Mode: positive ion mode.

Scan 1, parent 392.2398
{"masses": [69.0702, 81.0696, 123.1179, 161.0962, 162.1055, 187.0748, 191.0678, 192.0669, 203.0165, 203.1170, 205.0867, 206.0946, 211.1278, 215.1391, 217.0872, 219.1093, 227.1442, 231.1026, 231.1556, 241.1234, 245.1128, 247.0945, 259.1312, 260.1582, 271.1966, 289.1028, 297.1859, 298.1926, 315.1952, 340.2498, 357.2026, 358.2191, 359.2284, 376.2558, 377.2629], "heights": [5, 5, 4, 37, 4, 13, 18, 5, 5, 5, 100, 11, 4, 4, 7, 4, 6, 14, 4, 5, 4, 10, 6, 4, 6, 4, 21, 9, 16, 4, 19, 7, 4, 31, 9], "label": ["C5H9+", "C6H9+", "C9H15+", "C11H13O+", "", "C12H11O2+", "C11H11O3+", "C10H10NO3+", "", "", "C12H13O3+", "C15H12N+", "", "", "C13H13O3+", "", "C16H19O+", "C14H15O3+", "", "", "", "C14H15O4+", "C16H19O3+", "", "", "", "C20H25O2+ (loss of C2H9NO3)", "", "C20H27O3+ (loss of C2H7NO2)", "", "C22H29O4+ (loss of H2O + NH3)", "", "", "", ""]}
Interpretation: Tentative composition C22H34NO5+. Eluted at 14.2 min.

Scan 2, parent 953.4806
{"masses": [247.0958, 339.1930, 357.2109, 399.2158, 400.2171, 417.2266, 418.2335, 459.2371, 460.2406, 461.2475, 477.2497, 478.2512, 479.2537], "heights": [3, 2, 4, 11, 2, 12, 4, 100, 26, 5, 64, 22, 3], "label": ["", "", "", "C24H31O5+", "", "C24H33O6+", "", "C26H35O7+", "", "", "", "", ""]}
Interpretation: Tentative composition C52H73O16+. Eluted at 15.7 min.

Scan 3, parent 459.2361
{"masses": [83.0828, 95.0882, 161.0949, 171.0781, 187.0705, 187.1039, 189.0879, 191.0702, 199.1065, 201.1286, 205.0879, 213.1262, 215.1089, 215.1429, 227.1020, 227.1457, 229.0846, 229.1139, 231.0984, 241.1173, 241.1569, 243.1234, 245.1159, 253.1834, 255.1400, 255.1673, 269.1914, 271.2086, 279.1750, 283.1368, 297.1868, 298.1933, 315.1925, 357.2069, 399.2332, 417.2191], "heights": [7, 15, 13, 9, 10, 10, 13, 8, 7, 10, 38, 14, 9, 6, 7, 21, 26, 18, 37, 8, 11, 7, 7, 7, 6, 12, 8, 6, 7, 11, 100, 18, 10, 21, 8, 9], "label": ["", "", "C11H13O+", "", "", "", "", "C11H11O3+", "", "C14H17O+", "C12H13O3+", "C15H17O+", "C14H15O2+", "C15H19O+", "", "", "C14H13O3+", "", "", "", "C17H21O+", "C12H19O5+", "C15H17O3+", "", "C17H19O2+", "", "C19H25O+", "C19H27O+", "C20H23O+", "", "C20H25O2+", "", "C20H27O3+", "C22H29O4+", "", ""]}
Interpretation: Tentative composition C26H35O7+. Eluted at 15.6 min.

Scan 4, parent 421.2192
{"masses": [81.0695, 187.0757, 191.0723, 203.0696, 205.0864, 213.0898, 213.1229, 215.1052, 219.1020, 220.1054, 227.1082, 227.1429, 228.1444, 229.1377, 231.1035, 233.1164, 241.1266, 241.1622, 245.1185, 255.1768, 259.1333, 265.1608, 267.1732, 283.1706, 284.1724, 293.1536, 301.1881, 311.1660, 312.1672, 315.1931, 325.1780, 329.1717, 330.1842, 343.1924, 344.1991, 361.2050], "heights": [10, 25, 9, 7, 27, 11, 8, 9, 100, 27, 16, 21, 7, 8, 17, 11, 9, 7, 31, 7, 14, 8, 7, 75, 13, 16, 21, 67, 13, 11, 9, 49, 8, 51, 12, 22], "label": ["C6H9+", "C12H11O2+", "C11H11O3+", "C12H11O3+", "C12H13O3+", "C14H13O2+", "", "C14H15O2+", "C13H15O3+", "", "C15H15O2+", "C16H19O+", "", "", "C14H15O3+", "C14H17O3+", "C9H21O7+", "", "C15H17O3+", "C18H23O+", "C16H19O3+", "", "C19H23O+", "C19H23O2+", "", "C20H21O2+", "", "C20H23O3+", "", "C20H27O3+", "C21H25O3+ (loss of C2H8O4)", "C20H25O4+ (loss of C3H8O3)", "", "C21H27O4+ (loss of C2H6O3)", "", ""]}
Interpretation: C23H33O7+; most likely C23H32O7 as [M+H]+. No structure assigned. Eluted at 13.7 min.
Structure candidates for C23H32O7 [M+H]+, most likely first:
- COC(=O)c1cc(O)c2c(c1)C(C(CCCC(C)C(=O)O)COC(C)=O)CCC2C (in silico), p=0.10
- none of these, p=0.90

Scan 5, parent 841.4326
{"masses": [219.1059, 311.1770, 315.1985, 329.1810, 343.1905, 344.1891, 361.1994, 362.2098, 375.2203, 376.2169, 403.2119, 404.2161, 405.2138, 421.2231, 422.2271, 423.2256], "heights": [2, 2, 5, 3, 13, 4, 34, 5, 8, 3, 65, 21, 3, 100, 22, 4], "label": ["", "", "C20H27O3+", "", "C21H27O4+", "", "C21H29O5+", "", "C22H31O5+", "", "C23H31O6+", "", "", "C23H33O7+", "", ""]}
Interpretation: Tentative composition C46H65O14+. This ion alone may not settle the call. Eluted at 13.8 min.

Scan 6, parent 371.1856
{"masses": [157.0665, 161.0959, 171.0835, 185.0977, 195.1141, 199.1080, 201.0535, 205.0895, 211.0807, 211.1154, 213.1294, 215.0726, 225.0927, 229.0879, 231.1031, 237.1236, 239.1073, 240.1248, 243.1021, 244.1035, 253.1183, 255.1007, 257.1177, 258.1214, 267.1729, 285.1098, 286.1152, 295.1752, 299.1280, 300.1310, 311.1667, 312.1691, 313.1806, 317.1450, 353.1715, 355.1830], "heights": [4, 3, 18, 3, 3, 3, 2, 3, 3, 4, 5, 9, 5, 5, 3, 2, 52, 4, 23, 3, 3, 2, 100, 6, 4, 21, 3, 8, 53, 4, 9, 3, 3, 4, 10, 2], "label": ["", "", "", "", "", "", "", "", "", "", "C15H17O+", "", "C15H13O2+", "C14H13O3+", "", "", "C16H15O2+", "", "C15H15O3+", "", "", "", "C16H17O3+", "", "", "C17H17O4+ (loss of C5H10O)", "", "", "C18H19O4+ (loss of C4H8O)", "", "C20H23O3+ (loss of C2H4O2)", "", "", "", "C22H25O4+ (loss of H2O)", ""]}
Interpretation: Tentative composition C22H27O5+. Eluted at 13.9 min.

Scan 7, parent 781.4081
{"masses": [95.0857, 96.0885, 171.0893, 205.0873, 206.1061, 215.0755, 231.1018, 231.1913, 232.1028, 245.1158, 257.1183, 258.1226, 269.1853, 295.1863, 299.1261, 300.1266, 313.1797, 314.1833, 315.2647, 317.1336, 318.1383, 331.1935, 331.3168, 332.2006, 355.1915, 356.1910, 357.1953, 373.2024, 373.3898, 374.2055, 374.3000, 375.2060, 391.2090, 392.2174, 745.4100, 764.4396], "heights": [27, 4, 3, 18, 3, 4, 7, 4, 3, 5, 41, 5, 5, 5, 49, 10, 56, 9, 3, 13, 3, 26, 3, 7, 32, 13, 5, 100, 3, 23, 4, 8, 54, 14, 3, 3], "label": ["C7H11+", "", "", "C12H13O3+", "", "C6H15O8+", "C14H15O3+", "", "", "C15H17O3+", "C16H17O3+", "", "", "", "C18H19O4+", "", "C20H25O3+", "", "", "C25H17+", "", "C20H27O4+", "", "", "C22H27O4+", "", "", "", "", "", "", "", "", "", "", ""]}
Interpretation: Tentative composition C44H61O12+. Eluted at 15.9 min.

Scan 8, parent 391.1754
{"masses": [81.0711, 95.0861, 171.0784, 185.0938, 187.0757, 189.0563, 189.0900, 191.0797, 201.0533, 201.0901, 203.0744, 205.0852, 215.0699, 216.0686, 217.0868, 225.1280, 227.1454, 228.1479, 229.0844, 229.1476, 230.0939, 233.0824, 236.0681, 243.1342, 245.1472, 253.1223, 271.1319, 272.1378, 272.2108, 273.1223, 289.1445, 290.1423, 313.1432, 314.1477, 331.1582, 376.2589], "heights": [4, 5, 4, 10, 4, 5, 4, 5, 3, 5, 5, 6, 20, 4, 5, 7, 24, 6, 19, 6, 4, 6, 5, 8, 4, 9, 100, 19, 3, 4, 10, 4, 44, 11, 7, 17], "label": ["C6H9+", "C7H11+", "C12H11O+", "C13H13O+", "", "C11H9O3+", "", "", "", "C13H13O2+", "", "C12H13O3+", "C13H11O3+", "", "C13H13O3+", "C16H17O+", "C16H19O+", "", "C14H13O3+", "", "", "C13H13O4+", "", "", "", "C17H17O2+", "C17H19O3+", "", "", "", "C17H21O4+", "", "C19H21O4+ (loss of C2H6O3)", "", "", ""]}
Interpretation: Tentative composition C21H27O7+. Eluted at 13.4 min.

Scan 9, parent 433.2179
{"masses": [81.0712, 95.0861, 109.1007, 159.0774, 169.0649, 183.0796, 185.0938, 191.0723, 197.0995, 199.1101, 203.0733, 205.0880, 211.1122, 215.0675, 215.1030, 217.0863, 225.1291, 226.1295, 227.1065, 229.1228, 239.1054, 239.1425, 241.1228, 243.1045, 253.1204, 253.1601, 257.1202, 267.1755, 268.1813, 277.1573, 295.1706, 296.1758, 313.1820, 314.1815, 355.1974, 373.2117], "heights": [7, 10, 12, 7, 5, 18, 6, 10, 16, 5, 9, 7, 22, 7, 6, 5, 82, 16, 13, 8, 18, 8, 7, 10, 14, 13, 6, 27, 6, 13, 100, 19, 26, 9, 15, 9], "label": ["C6H9+", "C7H11+", "C8H13+", "", "C12H9O+", "C13H11O+", "C13H13O+", "C11H11O3+", "C7H17O6+", "C14H15O+", "", "C12H13O3+", "C15H15O+", "C13H11O3+", "", "C13H13O3+", "C16H17O+", "", "C15H15O2+", "C15H17O2+", "C16H15O2+", "C17H19O+", "C16H17O2+", "", "C17H17O2+", "C18H21O+", "", "C19H23O+", "", "", "C20H23O2+", "", "C20H25O3+", "", "", ""]}
Interpretation: Tentative composition C24H33O7+. This ion alone may not settle the call. Eluted at 14.4 min.

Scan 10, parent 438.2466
{"masses": [187.0775, 203.0706, 205.0873, 217.0875, 219.1029, 220.1012, 227.1068, 227.1440, 228.1549, 229.0835, 229.1181, 231.1007, 233.1190, 241.1552, 243.1034, 245.1159, 259.1290, 283.1698, 284.1718, 287.1644, 293.1542, 301.1792, 311.1658, 312.1695, 315.1972, 316.2001, 325.1757, 329.1754, 330.1783, 343.1908, 344.1917, 347.1927, 361.2019, 362.2031, 375.2486, 403.2082], "heights": [6, 7, 38, 17, 98, 17, 10, 12, 8, 7, 6, 13, 16, 7, 7, 32, 16, 69, 25, 6, 17, 19, 85, 24, 47, 14, 9, 66, 17, 100, 22, 15, 63, 12, 5, 6], "label": ["", "C12H11O3+", "C12H13O3+", "C13H13O3+", "C13H15O3+", "", "C15H15O2+", "C16H19O+", "", "C14H13O3+", "", "C14H15O3+", "C14H17O3+", "", "", "C15H17O3+", "", "", "", "C18H23O3+", "C20H21O2+", "C19H25O3+", "C20H23O3+", "", "C20H27O3+", "", "C21H25O3+", "C20H25O4+", "", "C21H27O4+ (loss of C2H9NO3)", "", "", "C21H29O5+ (loss of C2H7NO2)", "", "", "C23H31O6+ (loss of H2O + NH3)"]}
Interpretation: Tentative composition C23H36NO7+. This ion alone may not settle the call. Eluted at 13.8 min.

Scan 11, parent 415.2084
{"masses": [67.0554, 69.0686, 83.0509, 95.0874, 159.0785, 171.0811, 183.0816, 184.0919, 185.0615, 195.0844, 196.0861, 197.0958, 199.1118, 203.0666, 211.0685, 211.1101, 212.1188, 213.0923, 223.1322, 225.1281, 226.1373, 227.1132, 239.1102, 240.1094, 241.1261, 253.1227, 253.1631, 254.1590, 267.1803, 268.1698, 277.1568, 278.1601, 280.1580, 295.1677, 296.1739, 313.1793], "heights": [7, 7, 7, 9, 9, 9, 30, 7, 7, 7, 14, 25, 6, 10, 7, 31, 7, 6, 7, 100, 17, 12, 35, 9, 18, 30, 25, 6, 18, 7, 15, 7, 6, 81, 13, 20], "label": ["C5H7+", "C5H9+", "C5H7O+", "", "C11H11O+", "C12H11O+", "C13H11O+", "", "C12H9O2+", "C7H15O6+", "", "C14H13O+", "C14H15O+", "", "", "C15H15O+", "", "C14H13O2+", "C13H19O3+", "C16H17O+", "", "", "", "", "", "C17H17O2+", "", "", "", "", "C20H21O+", "", "", "C20H23O2+", "", "C20H25O3+"]}
Interpretation: Tentative composition C24H31O6+. Eluted at 14.4 min.

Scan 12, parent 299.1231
{"masses": [141.0681, 143.0984, 153.0682, 155.0822, 165.0689, 168.0916, 169.0638, 169.0990, 169.1279, 178.0781, 181.0621, 183.0819, 183.1055, 193.0960, 196.0865, 209.1042, 211.1153, 212.1131, 226.1101, 239.1073, 240.1065], "heights": [2, 2, 3, 3, 3, 7, 3, 3, 3, 3, 4, 4, 3, 4, 12, 2, 12, 4, 2, 100, 20], "label": ["", "", "", "", "", "", "", "", "", "", "", "", "", "", "", "", "", "", "", "C16H15O2+ (loss of C2H4O2)", ""]}
Interpretation: Tentative composition C18H19O4+. Eluted at 13.8 min.

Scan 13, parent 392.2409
{"masses": [69.0704, 83.0480, 95.0830, 147.0770, 161.0920, 175.1176, 185.0945, 187.0716, 189.0903, 191.0681, 199.1111, 203.0674, 205.0847, 206.0893, 213.1303, 215.1067, 219.1090, 227.0999, 227.1436, 229.1263, 231.0988, 237.1256, 239.1385, 241.1242, 242.1278, 243.1369, 255.1426, 255.1680, 269.1920, 279.1794, 297.1852, 298.1911, 315.1934, 316.2008, 357.2130, 375.2157], "heights": [6, 6, 7, 7, 13, 7, 8, 7, 8, 21, 9, 7, 39, 10, 11, 23, 6, 5, 44, 7, 13, 6, 5, 20, 7, 21, 13, 17, 14, 7, 100, 21, 23, 6, 21, 13], "label": ["C5H9+", "C5H7O+", "", "", "", "", "C13H13O+", "", "C12H13O2+", "C11H11O3+", "C14H15O+", "", "C12H13O3+", "", "", "C14H15O2+", "", "", "C16H19O+", "", "C14H15O3+", "", "", "", "", "C16H19O2+", "", "", "C19H25O+", "", "C20H25O2+ (loss of C2H9NO3)", "", "C20H27O3+ (loss of C2H7NO2)", "", "", "C22H31O5+ (loss of NH3)"]}
Interpretation: Tentative composition C22H34NO5+. Eluted at 15.5 min.

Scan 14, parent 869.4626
{"masses": [357.2068, 375.2191, 417.2284, 418.2304, 419.2331, 435.2390, 436.2427], "heights": [9, 5, 100, 25, 3, 57, 14], "label": ["C22H29O4+", "C22H31O5+", "", "", "", "C24H35O7+", ""]}
Interpretation: C48H69O14+; most likely C24H34O7 as [2M+H]+. No structure assigned. This ion alone may not settle the call. Eluted at 14.5 min.

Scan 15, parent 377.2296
{"masses": [69.0694, 83.0884, 109.1003, 137.0617, 161.0996, 171.0798, 177.0900, 187.0751, 189.0913, 190.0992, 191.0753, 191.1074, 197.0949, 197.1286, 201.0878, 203.1042, 205.0862, 206.0895, 207.0973, 215.1077, 216.1115, 217.1239, 229.1234, 230.1230, 231.1087, 231.1508, 233.1171, 243.1366, 257.1483, 281.1964, 297.1898, 299.2011, 300.2032, 317.2098, 357.2245, 358.2032], "heights": [22, 12, 23, 11, 14, 25, 32, 16, 40, 11, 8, 18, 11, 12, 20, 11, 26, 16, 12, 32, 10, 25, 48, 13, 14, 9, 9, 38, 11, 11, 16, 100, 24, 21, 11, 10], "label": ["C5H9+", "", "C8H13+", "", "", "C12H11O+", "C11H13O2+", "C12H11O2+", "C12H13O2+", "", "", "C12H15O2+", "C14H13O+", "", "", "C13H15O2+", "C12H13O3+", "", "", "C14H15O2+", "", "C14H17O2+", "C15H17O2+", "", "", "", "C14H17O3+", "C16H19O2+", "", "", "", "C20H27O2+ (loss of C2H6O3)", "", "C20H29O3+ (loss of C2H4O2)", "", ""]}
Interpretation: Tentative composition C22H33O5+. Eluted at 14.3 min.

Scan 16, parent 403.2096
{"masses": [81.0704, 147.0773, 159.0807, 161.0951, 171.0798, 173.0586, 185.0607, 185.0945, 187.0749, 189.0853, 201.0933, 203.0735, 205.0893, 213.0910, 213.1220, 215.1108, 217.0881, 219.1033, 220.1053, 225.1347, 227.1075, 227.1394, 228.1503, 229.1218, 231.1034, 241.1263, 245.1176, 255.1725, 283.1692, 284.1684, 293.1506, 301.1799, 311.1689, 329.1749, 343.1898, 361.1940], "heights": [9, 7, 11, 7, 9, 14, 7, 10, 56, 9, 14, 12, 22, 20, 11, 13, 11, 100, 13, 7, 29, 25, 8, 7, 10, 9, 23, 15, 57, 11, 8, 13, 25, 22, 13, 7], "label": ["C6H9+", "", "C11H11O+", "C11H13O+", "C12H11O+", "C11H9O2+", "C12H9O2+", "C13H13O+", "C12H11O2+", "", "", "", "", "C14H13O2+", "", "", "C13H13O3+", "C13H15O3+", "", "C9H21O6+", "C15H15O2+", "", "", "C15H17O2+", "C14H15O3+", "", "C15H17O3+", "C18H23O+", "C19H23O2+", "", "C20H21O2+", "C19H25O3+", "", "C20H25O4+ (loss of C3H6O2)", "C21H27O4+ (loss of C2H4O2)", ""]}
Interpretation: Tentative composition C23H31O6+. Eluted at 13.8 min.

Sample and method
Organism or sample type: Eremophila glabra
Instrument: micrOTOF-Q II
Material: leaf extract
Phylogenetic clade: h14
Setting: eremean
Data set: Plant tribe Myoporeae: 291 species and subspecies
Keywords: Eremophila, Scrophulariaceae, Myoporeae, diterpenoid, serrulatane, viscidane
